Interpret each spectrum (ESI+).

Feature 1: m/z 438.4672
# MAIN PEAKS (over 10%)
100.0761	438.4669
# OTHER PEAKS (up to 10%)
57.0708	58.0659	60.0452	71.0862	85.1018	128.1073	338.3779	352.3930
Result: Ion C29H60NO+, likely [M+H]+ of C29H59NO; structure open. Eluted at 16.9 min.

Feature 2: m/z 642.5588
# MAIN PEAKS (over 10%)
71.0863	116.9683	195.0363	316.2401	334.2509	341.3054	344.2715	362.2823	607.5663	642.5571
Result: Fragments with one fitting formula: 71.0863 C5H11+. No confident formula. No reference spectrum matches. Eluted at 16.9 min.

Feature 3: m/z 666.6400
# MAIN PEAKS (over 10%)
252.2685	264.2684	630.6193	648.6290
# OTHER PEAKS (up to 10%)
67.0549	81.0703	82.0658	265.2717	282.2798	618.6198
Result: Losses from the precursor: 2 H2O to 630.6193. Tentatively the lipid Cer 42:1;O3 (C42H83NO4, [M+H]+). Eluted at 16.9 min.

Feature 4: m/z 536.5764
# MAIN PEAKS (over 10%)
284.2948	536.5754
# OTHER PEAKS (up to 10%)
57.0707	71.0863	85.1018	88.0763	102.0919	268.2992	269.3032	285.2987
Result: Ion C36H74NO+, likely [M+H]+ of C36H73NO; structure open. Eluted at 16.9 min.

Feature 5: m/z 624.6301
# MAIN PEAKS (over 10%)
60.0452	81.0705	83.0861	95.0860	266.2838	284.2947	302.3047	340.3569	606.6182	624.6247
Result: Fragments with one fitting formula: 95.0860 C7H11+, 83.0861 C6H11+, 81.0705 C6H9+. No confident formula. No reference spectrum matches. Eluted at 16.9 min.

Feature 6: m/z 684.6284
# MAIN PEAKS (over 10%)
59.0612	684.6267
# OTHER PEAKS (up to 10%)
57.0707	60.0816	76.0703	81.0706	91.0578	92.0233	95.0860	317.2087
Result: Fragments with one fitting formula: 95.0860 C7H11+, 81.0706 C6H9+. No confident formula. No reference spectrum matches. Eluted at 16.9 min.

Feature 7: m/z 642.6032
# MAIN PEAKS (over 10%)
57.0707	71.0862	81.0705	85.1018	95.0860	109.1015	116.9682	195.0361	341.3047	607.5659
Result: The ion is C39H80NO5+. Eluted at 16.9 min.

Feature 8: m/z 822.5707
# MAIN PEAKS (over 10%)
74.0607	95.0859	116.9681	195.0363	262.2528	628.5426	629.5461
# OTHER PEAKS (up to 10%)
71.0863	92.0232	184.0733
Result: Fragments with one fitting formula: 95.0859 C7H11+, 74.0607 C3H8NO+, 71.0863 C5H11+. No confident formula. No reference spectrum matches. Eluted at 17.0 min.

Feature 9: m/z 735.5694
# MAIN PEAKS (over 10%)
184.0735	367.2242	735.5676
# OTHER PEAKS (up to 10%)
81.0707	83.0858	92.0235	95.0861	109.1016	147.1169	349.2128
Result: Fragments with one fitting formula: 147.1169 C11H15+, 109.1016 C8H13+, 95.0861 C7H11+, 83.0858 C6H11+, 81.0707 C6H9+. No confident formula. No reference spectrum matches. Eluted at 17.0 min.

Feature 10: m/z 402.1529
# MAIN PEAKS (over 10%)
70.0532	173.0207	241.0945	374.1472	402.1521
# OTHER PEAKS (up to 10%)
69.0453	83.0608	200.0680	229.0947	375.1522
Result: Fragments with one fitting formula: 83.0608 C4H7N2+, 69.0453 C3H5N2+. No confident formula. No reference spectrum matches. Eluted at 17.0 min.

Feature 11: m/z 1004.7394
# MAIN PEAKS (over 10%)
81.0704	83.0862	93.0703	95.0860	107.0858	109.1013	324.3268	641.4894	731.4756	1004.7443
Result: Fragments with one fitting formula: 109.1013 C8H13+, 107.0858 C8H11+, 95.0860 C7H11+, 93.0703 C7H9+, 83.0862 C6H11+, 81.0704 C6H9+. No confident formula. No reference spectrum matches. Eluted at 17.0 min.

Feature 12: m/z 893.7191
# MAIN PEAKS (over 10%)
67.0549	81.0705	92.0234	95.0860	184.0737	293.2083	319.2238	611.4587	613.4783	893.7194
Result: Fragments with one fitting formula: 95.0860 C7H11+, 81.0705 C6H9+, 67.0549 C5H7+. No confident formula. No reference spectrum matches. Eluted at 17.0 min.

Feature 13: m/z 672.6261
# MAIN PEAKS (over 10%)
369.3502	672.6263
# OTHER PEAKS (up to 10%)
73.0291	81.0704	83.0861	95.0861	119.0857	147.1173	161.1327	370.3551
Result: Best ion formula, uncertain: C42H83NNaO3+. Another ion of the same compound would help confirm this. Eluted at 17.0 min.

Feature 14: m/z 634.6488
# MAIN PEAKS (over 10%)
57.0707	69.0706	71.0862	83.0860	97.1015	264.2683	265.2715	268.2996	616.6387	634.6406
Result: Losses from the precursor: H2O to 616.6387. The ion is C42H84NO2+. Eluted at 17.0 min.

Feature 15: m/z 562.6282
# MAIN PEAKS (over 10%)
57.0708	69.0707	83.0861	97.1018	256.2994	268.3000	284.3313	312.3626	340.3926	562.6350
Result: Fragments with one fitting formula: 97.1018 C7H13+, 83.0861 C6H11+, 69.0707 C5H9+. Tentative formulas, best first: C39H80N+ (score 0.51, explains 62%). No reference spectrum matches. Eluted at 17.0 min.

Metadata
Organism or sample type: Homo sapiens
Mass spectrometer: Q-Exactive MS
Study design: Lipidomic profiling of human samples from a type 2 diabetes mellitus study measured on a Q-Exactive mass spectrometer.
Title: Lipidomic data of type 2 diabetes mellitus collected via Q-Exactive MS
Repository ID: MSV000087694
